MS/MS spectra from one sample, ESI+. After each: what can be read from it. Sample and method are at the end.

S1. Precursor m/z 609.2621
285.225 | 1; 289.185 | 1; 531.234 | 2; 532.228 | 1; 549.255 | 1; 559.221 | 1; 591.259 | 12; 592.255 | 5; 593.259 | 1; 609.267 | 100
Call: Ion formula probably C32H42NaO10+. A better scan would help confirm this. Eluted at 20.7 min.
Peaks: 591.259 C32H40NaO9+ (loss of H2O) | 609.267 C32H42NaO10+ (precursor)

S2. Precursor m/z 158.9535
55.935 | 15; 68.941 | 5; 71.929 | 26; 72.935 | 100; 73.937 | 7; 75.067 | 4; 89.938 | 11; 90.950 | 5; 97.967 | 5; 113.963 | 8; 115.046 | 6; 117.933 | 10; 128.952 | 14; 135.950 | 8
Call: Reads as inorganic or metal-containing ion. Eluted at 27.8 min.

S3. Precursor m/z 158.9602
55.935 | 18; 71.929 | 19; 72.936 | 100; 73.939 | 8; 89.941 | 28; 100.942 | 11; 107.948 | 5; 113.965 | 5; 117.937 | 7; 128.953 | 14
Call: Reads as inorganic or metal-containing ion. Eluted at 28.1 min.

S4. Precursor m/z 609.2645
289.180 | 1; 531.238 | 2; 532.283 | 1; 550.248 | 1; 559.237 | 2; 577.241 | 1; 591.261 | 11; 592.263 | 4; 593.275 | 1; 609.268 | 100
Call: Ion formula probably C32H42NaO10+. A better scan would help confirm this. Eluted at 20.7 min.
Peaks: 577.241 C31H38NaO9+ (loss of CH4O) | 591.261 C32H40NaO9+ (loss of H2O) | 609.268 C32H42NaO10+ (precursor)

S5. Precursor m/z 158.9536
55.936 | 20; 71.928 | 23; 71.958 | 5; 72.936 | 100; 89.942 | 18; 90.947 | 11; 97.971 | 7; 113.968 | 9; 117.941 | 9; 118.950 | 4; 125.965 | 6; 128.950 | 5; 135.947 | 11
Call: Reads as inorganic or metal-containing ion. Eluted at 27.8 min.

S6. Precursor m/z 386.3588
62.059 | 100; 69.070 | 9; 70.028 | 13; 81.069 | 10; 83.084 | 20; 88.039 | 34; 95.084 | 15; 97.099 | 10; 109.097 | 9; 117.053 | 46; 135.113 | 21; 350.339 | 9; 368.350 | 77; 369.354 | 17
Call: Ion formula probably C23H48NO3+. A better scan would help confirm this. Eluted at 21.4 min.
Peaks: 62.059 C2H8NO+ | 69.070 C5H9+ | 70.028 C3H4NO+ | 81.069 C6H9+ | 83.084 C6H11+ | 88.039 C3H6NO2+ | 95.084 C7H11+ | 117.053 C5H9O3+ | 350.339 C23H44NO+ (loss of 2 H2O) | 368.350 C23H46NO2+ (loss of H2O)

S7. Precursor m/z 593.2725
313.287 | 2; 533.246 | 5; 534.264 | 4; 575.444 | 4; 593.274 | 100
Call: Ion formula probably C32H42NaO9+. Eluted at 21.6 min.
Peaks: 533.246 C30H38NaO7+ (loss of C2H4O2) | 593.274 C32H42NaO9+ (precursor)

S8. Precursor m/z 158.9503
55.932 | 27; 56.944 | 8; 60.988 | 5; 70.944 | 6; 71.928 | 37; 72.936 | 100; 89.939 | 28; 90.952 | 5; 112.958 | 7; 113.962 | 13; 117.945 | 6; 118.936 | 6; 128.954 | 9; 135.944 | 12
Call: Reads as inorganic or metal-containing ion. Eluted at 27.7 min.

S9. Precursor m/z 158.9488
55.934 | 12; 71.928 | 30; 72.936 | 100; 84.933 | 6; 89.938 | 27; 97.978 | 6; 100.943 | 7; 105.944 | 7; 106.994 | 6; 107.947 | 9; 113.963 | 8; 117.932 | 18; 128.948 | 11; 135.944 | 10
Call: Reads as inorganic or metal-containing ion. Eluted at 27.8 min.

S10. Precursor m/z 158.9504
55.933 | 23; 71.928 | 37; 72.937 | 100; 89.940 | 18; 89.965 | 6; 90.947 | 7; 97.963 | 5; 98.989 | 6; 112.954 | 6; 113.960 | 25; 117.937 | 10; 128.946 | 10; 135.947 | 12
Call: Reads as inorganic or metal-containing ion. Eluted at 27.7 min.

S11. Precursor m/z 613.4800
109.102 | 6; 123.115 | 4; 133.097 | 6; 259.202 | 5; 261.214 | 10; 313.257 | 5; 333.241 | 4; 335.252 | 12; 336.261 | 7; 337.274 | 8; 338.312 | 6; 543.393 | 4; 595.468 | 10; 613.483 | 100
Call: Ion formula probably C39H65O5+. Eluted at 23.5 min.

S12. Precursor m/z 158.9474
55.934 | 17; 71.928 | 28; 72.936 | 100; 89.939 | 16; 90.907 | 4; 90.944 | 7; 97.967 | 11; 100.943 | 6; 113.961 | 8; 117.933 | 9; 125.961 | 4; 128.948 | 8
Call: Reads as inorganic or metal-containing ion. Eluted at 27.9 min.

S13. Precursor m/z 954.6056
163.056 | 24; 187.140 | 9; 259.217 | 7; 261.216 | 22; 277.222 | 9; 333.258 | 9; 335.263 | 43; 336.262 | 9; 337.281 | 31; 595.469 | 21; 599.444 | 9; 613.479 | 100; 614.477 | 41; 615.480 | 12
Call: Ion formula probably C51H89NO13P+. Eluted at 23.4 min.
Peaks: 336.262 C17H39NO3P+

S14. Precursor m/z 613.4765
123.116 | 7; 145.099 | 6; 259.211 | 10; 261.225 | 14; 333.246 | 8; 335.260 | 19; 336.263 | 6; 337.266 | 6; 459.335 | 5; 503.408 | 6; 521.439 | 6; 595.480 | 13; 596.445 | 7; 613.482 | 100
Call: Ion formula probably C39H65O5+. Eluted at 23.4 min.

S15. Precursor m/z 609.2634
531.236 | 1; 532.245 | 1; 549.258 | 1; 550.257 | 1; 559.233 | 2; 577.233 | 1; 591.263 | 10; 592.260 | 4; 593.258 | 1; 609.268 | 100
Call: Ion formula probably C32H42NaO10+. A better scan would help confirm this. Eluted at 20.6 min.

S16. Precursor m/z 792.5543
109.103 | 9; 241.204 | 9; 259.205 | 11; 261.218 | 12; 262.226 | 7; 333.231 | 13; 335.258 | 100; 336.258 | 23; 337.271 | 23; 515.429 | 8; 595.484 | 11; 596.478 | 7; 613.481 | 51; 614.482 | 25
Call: Ion formula probably C45H79NO8P+. Eluted at 24.8 min.
Peaks: 109.103 C8H13+ | 259.205 C18H27O+ | 261.218 C18H29O+ | 335.258 C21H35O3+ | 337.271 C21H37O3+

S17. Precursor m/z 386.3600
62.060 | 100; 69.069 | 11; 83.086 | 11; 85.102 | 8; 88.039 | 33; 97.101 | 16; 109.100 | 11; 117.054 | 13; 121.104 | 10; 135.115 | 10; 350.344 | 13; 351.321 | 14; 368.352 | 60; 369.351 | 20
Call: Ion formula probably C23H48NO3+. A better scan would help confirm this. Eluted at 21.4 min.
Peaks: 62.060 C2H8NO+ | 69.069 C5H9+ | 83.086 C6H11+ | 85.102 C6H13+ | 88.039 C3H6NO2+ | 97.101 C7H13+ | 109.100 C8H13+ | 117.054 C5H9O3+ | 135.115 C10H15+ | 350.344 C23H44NO+ (loss of 2 H2O) | 368.352 C23H46NO2+ (loss of H2O)

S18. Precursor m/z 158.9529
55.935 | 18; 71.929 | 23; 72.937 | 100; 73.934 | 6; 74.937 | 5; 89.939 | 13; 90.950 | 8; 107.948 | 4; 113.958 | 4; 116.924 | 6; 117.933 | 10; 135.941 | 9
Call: Reads as inorganic or metal-containing ion. Eluted at 27.7 min.

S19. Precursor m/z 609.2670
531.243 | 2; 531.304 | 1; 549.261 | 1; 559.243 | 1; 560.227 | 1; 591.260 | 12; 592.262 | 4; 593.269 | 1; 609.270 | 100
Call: Ion formula probably C32H42NaO10+. A better scan would help confirm this. Eluted at 20.6 min.
Peaks: 531.243 C32H35O7+ (loss of H7NaO3) | 591.260 C32H40NaO9+ (loss of H2O) | 609.270 C32H42NaO10+ (precursor)

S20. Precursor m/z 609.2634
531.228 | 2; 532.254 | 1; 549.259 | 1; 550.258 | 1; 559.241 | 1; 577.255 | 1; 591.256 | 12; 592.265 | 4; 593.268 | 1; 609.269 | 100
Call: Ion formula probably C32H42NaO10+. A better scan would help confirm this. Eluted at 20.6 min.
Peaks: 591.256 C32H40NaO9+ (loss of H2O) | 609.269 C32H42NaO10+ (precursor)

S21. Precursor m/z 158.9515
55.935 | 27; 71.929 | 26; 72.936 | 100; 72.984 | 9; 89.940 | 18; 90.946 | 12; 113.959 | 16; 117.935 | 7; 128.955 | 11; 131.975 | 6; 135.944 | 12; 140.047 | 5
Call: Reads as inorganic or metal-containing ion. Eluted at 27.8 min.

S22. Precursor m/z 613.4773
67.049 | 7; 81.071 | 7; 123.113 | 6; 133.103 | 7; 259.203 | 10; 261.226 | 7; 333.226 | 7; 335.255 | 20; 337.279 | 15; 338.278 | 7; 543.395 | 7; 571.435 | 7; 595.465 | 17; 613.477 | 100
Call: Ion formula probably C39H65O5+. Eluted at 23.4 min.

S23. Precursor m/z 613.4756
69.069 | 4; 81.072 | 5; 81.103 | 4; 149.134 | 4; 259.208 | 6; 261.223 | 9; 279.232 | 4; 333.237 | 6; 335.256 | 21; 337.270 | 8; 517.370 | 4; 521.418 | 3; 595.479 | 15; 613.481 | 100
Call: Ion formula probably C39H65O5+. Eluted at 23.4 min.
Peaks: 69.069 C5H9+ | 259.208 C18H27O+ | 261.223 C18H29O+ | 279.232 C18H31O2+ | 335.256 C21H35O3+ | 337.270 C21H37O3+ | 521.418 C32H57O5+ (loss of C7H8) | 595.479 C39H63O4+ (loss of H2O) | 613.481 C39H65O5+ (precursor)

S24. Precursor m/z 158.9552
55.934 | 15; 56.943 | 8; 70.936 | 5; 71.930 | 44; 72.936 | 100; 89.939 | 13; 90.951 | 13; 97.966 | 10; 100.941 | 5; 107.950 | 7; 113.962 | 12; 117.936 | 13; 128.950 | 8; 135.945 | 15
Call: Reads as inorganic or metal-containing ion. Eluted at 28.0 min.

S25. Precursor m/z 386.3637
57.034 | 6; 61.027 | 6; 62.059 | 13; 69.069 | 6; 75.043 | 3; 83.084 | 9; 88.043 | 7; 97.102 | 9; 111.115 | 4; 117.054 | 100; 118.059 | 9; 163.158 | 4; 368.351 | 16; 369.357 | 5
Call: Ion formula probably C23H48NO3+. Eluted at 21.3 min.
Peaks: 57.034 C3H5O+ | 61.027 C2H5O2+ | 62.059 C2H8NO+ | 69.069 C5H9+ | 83.084 C6H11+ | 97.102 C7H13+ | 117.054 C5H9O3+ | 368.351 C23H46NO2+ (loss of H2O)

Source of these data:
Species: Eremophila viscida
Mass spectrometer: micrOTOF-Q II
Material: leaf extract
Setting: eremean
Phylogenetic clade: h
Dataset: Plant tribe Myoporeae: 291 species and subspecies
